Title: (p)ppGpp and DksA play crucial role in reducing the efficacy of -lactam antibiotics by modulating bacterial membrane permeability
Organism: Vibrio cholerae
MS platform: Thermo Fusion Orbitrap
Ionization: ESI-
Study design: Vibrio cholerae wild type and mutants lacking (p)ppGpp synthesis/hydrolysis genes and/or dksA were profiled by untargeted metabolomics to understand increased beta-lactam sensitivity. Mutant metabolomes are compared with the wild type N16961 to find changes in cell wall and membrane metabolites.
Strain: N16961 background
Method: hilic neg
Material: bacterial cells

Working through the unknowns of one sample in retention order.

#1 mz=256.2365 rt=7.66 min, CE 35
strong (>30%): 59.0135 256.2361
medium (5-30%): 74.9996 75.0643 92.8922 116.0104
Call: Ion C16H31O2-, likely [M-H]- of C16H32O2; structure open. What was isolated is the M+1 isotope of that ion.

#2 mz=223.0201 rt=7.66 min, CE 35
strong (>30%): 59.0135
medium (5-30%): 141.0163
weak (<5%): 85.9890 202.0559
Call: Reads as salt cluster ion (C6H9O6Na2-). This scan alone may not settle the call.

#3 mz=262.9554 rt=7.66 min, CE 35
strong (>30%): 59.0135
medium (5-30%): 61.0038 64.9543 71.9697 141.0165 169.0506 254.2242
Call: Reads as salt cluster ion (C4H6O8ClNa2-). This scan alone may not settle the call.

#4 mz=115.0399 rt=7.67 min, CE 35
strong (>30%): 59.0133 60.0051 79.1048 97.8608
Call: Tentative composition C5H7O3-. Some main peaks are unassigned, so the spectrum may be mixed. The spectrum may be mixed.

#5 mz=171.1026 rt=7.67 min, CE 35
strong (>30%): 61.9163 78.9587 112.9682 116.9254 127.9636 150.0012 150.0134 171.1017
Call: Tentative composition C9H15O3-. Some main peaks are unassigned, so the spectrum may be mixed. The spectrum may be mixed.

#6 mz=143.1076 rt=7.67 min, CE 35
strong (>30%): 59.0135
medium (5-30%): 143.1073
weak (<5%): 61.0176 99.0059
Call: Ion C8H15O2-, likely [M-H]- of C8H16O2; structure open.
Fragment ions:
- 143.1073 C8H15O2- (precursor)
- 59.0135 C2H3O2- (C6H12 lost)
Chance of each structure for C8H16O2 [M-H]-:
- Hexyl acetate, CCCCCCOC(C)=O, p=25%
- not listed, p=75%

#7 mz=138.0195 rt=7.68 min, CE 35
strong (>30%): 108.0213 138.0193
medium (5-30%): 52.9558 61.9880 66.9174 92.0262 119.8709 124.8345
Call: The ion is C6H4NO3-.

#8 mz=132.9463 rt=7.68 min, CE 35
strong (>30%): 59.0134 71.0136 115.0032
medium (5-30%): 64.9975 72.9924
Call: Unassigned. The spectrum may be mixed.

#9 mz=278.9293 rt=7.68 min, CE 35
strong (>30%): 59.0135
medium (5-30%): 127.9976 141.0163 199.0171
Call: Reads as salt cluster ion (C4H6O8ClNaK-). This scan alone may not settle the call.

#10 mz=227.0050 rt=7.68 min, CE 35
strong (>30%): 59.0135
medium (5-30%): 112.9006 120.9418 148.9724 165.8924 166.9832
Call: Ranked ion formulas (unconfirmed): C6H11O5S2- 0.34. The spectrum may be mixed.

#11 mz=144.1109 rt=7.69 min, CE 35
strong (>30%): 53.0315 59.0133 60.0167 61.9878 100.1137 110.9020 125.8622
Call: The ion is C8H15O2-. What was isolated is the M+1 isotope of that ion. The spectrum may be mixed.

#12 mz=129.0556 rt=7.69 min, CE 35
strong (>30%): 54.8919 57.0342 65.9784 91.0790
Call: Tentative composition C6H9O3-. Some main peaks are unassigned, so the spectrum may be mixed.

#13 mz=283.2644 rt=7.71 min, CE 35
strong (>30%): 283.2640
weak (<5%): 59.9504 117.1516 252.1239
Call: Tentative composition C18H35O2-.

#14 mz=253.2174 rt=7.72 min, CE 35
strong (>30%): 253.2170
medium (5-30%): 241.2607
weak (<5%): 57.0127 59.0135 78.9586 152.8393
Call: Tentative composition C16H29O2-.

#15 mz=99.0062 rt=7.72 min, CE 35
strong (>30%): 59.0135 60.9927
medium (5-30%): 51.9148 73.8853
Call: Reads as salt cluster ion (C2H4O3Na-). This scan alone may not settle the call.

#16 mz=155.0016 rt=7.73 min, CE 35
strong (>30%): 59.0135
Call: Tentative composition C3H7O5S-. This spectrum alone may not be enough to confirm it.
Fragment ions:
- 59.0135 C2H3O2- (CH4O3S lost)
Chance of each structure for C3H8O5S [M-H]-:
- LLQ, O=S(=O)(O)CC(O)CO, p=45%
- 2,2-dihydroxypropane-1-sulfonic acid, CC(O)(O)CS(=O)(=O)O, p=3%
- not listed, p=52%

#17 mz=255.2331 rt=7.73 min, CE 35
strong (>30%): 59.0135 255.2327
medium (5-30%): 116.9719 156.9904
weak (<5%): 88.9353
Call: Ion C16H31O2-, likely [M-H]- of C16H32O2; structure open.
Fragment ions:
- 255.2327 C16H31O2- (precursor)
- 59.0135 C2H3O2- (C14H28 lost)
Chance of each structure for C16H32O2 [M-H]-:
- Palmitic acid, CCCCCCCCCCCCCCCC(=O)O, p=35%
- Tetradecyl acetate, CCCCCCCCCCCCCCOC(C)=O, p=11%
- not listed, p=54%

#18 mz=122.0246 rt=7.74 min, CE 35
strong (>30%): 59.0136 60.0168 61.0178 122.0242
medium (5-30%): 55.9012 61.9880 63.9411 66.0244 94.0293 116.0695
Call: Tentative composition C6H4NO2-.

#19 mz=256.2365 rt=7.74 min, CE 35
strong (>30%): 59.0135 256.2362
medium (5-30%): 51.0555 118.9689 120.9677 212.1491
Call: Ion C16H31O2-, likely [M-H]- of C16H32O2; structure open. What was isolated is the M+1 isotope of that ion.

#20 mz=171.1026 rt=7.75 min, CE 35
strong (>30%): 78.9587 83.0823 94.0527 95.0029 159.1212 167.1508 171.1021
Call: Tentative composition C9H15O3-. This scan alone may not settle the call. Some main peaks are unassigned, so the spectrum may be mixed. The spectrum may be mixed.

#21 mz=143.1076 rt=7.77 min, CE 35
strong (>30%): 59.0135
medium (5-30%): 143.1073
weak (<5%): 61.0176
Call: Ion C8H15O2-, likely [M-H]- of C8H16O2; structure open.
Fragment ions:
- 143.1073 C8H15O2- (precursor)
- 59.0135 C2H3O2- (C6H12 lost)
Chance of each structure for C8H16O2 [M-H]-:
- octanoate, CCCCCCCC(=O)O, p=27%
- Hexyl acetate, CCCCCCOC(C)=O, p=6%
- not listed, p=67%

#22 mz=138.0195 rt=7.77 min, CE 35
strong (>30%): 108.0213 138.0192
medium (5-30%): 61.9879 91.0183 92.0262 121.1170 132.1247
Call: The ion is C6H4NO3-.

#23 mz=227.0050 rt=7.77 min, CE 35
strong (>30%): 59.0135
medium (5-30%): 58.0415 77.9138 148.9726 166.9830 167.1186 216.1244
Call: Not annotated. The spectrum may be mixed.

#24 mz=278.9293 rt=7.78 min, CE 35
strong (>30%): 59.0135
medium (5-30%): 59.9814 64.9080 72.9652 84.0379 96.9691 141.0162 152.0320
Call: Reads as salt cluster ion (C4H6O8ClNaK-).

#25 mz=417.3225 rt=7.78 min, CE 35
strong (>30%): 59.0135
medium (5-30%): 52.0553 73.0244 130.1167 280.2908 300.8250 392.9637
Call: Tentative composition C23H45O6-.
Fragment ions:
- 59.0135 C2H3O2-

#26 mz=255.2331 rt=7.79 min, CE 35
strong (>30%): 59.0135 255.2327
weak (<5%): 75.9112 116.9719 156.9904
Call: Ion C16H31O2-, likely [M-H]- of C16H32O2; structure open.
Fragment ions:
- 255.2327 C16H31O2- (precursor)
- 59.0135 C2H3O2- (C14H28 lost)
Chance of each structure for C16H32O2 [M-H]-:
- Palmitic acid, CCCCCCCCCCCCCCCC(=O)O, p=35%
- Tetradecyl acetate, CCCCCCCCCCCCCCOC(C)=O, p=11%
- not listed, p=54%

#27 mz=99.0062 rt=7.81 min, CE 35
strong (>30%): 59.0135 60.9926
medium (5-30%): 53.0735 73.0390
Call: Reads as salt cluster ion (C2H4O3Na-). This scan alone may not settle the call. The spectrum may be mixed.

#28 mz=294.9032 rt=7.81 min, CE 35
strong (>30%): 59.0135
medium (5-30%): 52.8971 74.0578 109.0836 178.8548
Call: Reads as salt cluster ion (C4H6O8ClK2-). This scan alone may not settle the call.

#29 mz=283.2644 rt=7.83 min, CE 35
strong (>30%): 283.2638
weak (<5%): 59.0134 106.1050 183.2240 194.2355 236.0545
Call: The ion is C18H35O2-.

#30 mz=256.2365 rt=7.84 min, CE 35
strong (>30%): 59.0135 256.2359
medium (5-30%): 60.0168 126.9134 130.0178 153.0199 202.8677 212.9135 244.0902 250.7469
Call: The ion is C16H31O2-. What was isolated is the M+1 isotope of that ion.

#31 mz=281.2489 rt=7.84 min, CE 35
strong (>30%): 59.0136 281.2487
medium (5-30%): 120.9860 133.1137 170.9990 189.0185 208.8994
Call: Tentative composition C18H33O2-.

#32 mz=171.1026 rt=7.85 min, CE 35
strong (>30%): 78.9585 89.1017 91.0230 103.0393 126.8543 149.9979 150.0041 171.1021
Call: Tentative composition C9H15O3-. Some main peaks are unassigned, so the spectrum may be mixed. The spectrum may be mixed.

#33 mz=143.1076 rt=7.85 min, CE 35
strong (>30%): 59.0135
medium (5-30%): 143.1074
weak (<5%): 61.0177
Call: Ion C8H15O2-, likely [M-H]- of C8H16O2; structure open.
Fragment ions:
- 143.1074 C8H15O2- (precursor)
- 59.0135 C2H3O2- (C6H12 lost)
Chance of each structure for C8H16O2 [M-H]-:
- octanoate, CCCCCCCC(=O)O, p=27%
- Hexyl acetate, CCCCCCOC(C)=O, p=6%
- not listed, p=67%

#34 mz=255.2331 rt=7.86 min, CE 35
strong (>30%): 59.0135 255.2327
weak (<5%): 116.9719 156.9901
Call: Ion C16H31O2-, likely [M-H]- of C16H32O2; structure open.
Fragment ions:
- 255.2327 C16H31O2- (precursor)
- 59.0135 C2H3O2- (C14H28 lost)
Chance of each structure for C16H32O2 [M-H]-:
- Palmitic acid, CCCCCCCCCCCCCCCC(=O)O, p=35%
- Tetradecyl acetate, CCCCCCCCCCCCCCOC(C)=O, p=11%
- not listed, p=54%
